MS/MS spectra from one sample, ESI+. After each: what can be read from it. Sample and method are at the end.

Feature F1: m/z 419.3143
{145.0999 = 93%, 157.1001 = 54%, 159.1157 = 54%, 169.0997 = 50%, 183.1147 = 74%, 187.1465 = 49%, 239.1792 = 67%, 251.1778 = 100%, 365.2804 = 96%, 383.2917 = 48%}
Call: Mass differences fit 2 H2O to 383.2917, 3 H2O to 365.2804. Composition C26H43O4+; not identified further. Class: Steroids and steroid derivatives. Elutes at 6.4 min.

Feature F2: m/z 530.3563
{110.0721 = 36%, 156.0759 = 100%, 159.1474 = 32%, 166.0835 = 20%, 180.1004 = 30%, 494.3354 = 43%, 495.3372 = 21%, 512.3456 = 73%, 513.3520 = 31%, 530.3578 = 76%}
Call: Mass differences fit H2O to 512.3456, 2 H2O to 494.3354. [M+H]+ of C30H47N3O5; probably His-CDCA, CC(CCC(=O)NC(Cc1cnc[nH]1)C(=O)O)C1CCC2C3C(O)CC4CC(O)CCC4(C)C3CCC12C or a near isomer. Class: Steroids and steroid derivatives. Elutes at 6.4 min.
Possible structures for C30H47N3O5 [M+H]+ (probability): 26% His-CDCA, CC(CCC(=O)NC(Cc1cnc[nH]1)C(=O)O)C1CCC2C3C(O)CC4CC(O)CCC4(C)C3CCC12C; 8% His-DCA, CC(CCC(=O)NC(Cc1cnc[nH]1)C(=O)O)C1CCC2C3CCC4CC(O)CCC4(C)C3CC(O)C12C; 66% not listed

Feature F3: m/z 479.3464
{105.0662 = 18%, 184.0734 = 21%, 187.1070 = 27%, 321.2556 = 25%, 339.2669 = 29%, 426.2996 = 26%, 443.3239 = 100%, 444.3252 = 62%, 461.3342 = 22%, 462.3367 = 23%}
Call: Mass differences fit H2O to 461.3342, 2 H2O to 443.3239. Best ion formula, uncertain: C27H47N2O5+. Class: Steroids and steroid derivatives. Elutes at 6.5 min.
Possible structures for C27H46N2O5 [M+H]+ (probability): 8% CC(NC(=O)CCC(C)C1CCC2C3C(O)CC4CC(O)CCC4(C)C3CCC12C)C(=O)NO; 8% CC(CCC(=O)NCCC(=O)NO)C1CCC2C3C(O)CC4CC(O)CCC4(C)C3CCC12C; 7% CC(CCC(=O)O)C1CCC2C3CCC4CC(OC(=O)NCCN)CCC4(C)C3CC(O)C12C; 4% CC(CCC(=O)NC(CO)C(N)=O)C1CCC2C3CCC4CC(O)CCC4(C)C3CC(O)C12C (in silico); 73% not listed

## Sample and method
The study covers: Homo sapiens, Rattus norvegicus
Acquired on: maXis
Preparation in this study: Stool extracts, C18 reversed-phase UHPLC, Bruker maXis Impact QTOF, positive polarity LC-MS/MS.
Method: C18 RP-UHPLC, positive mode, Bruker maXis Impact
Material: stool
Title: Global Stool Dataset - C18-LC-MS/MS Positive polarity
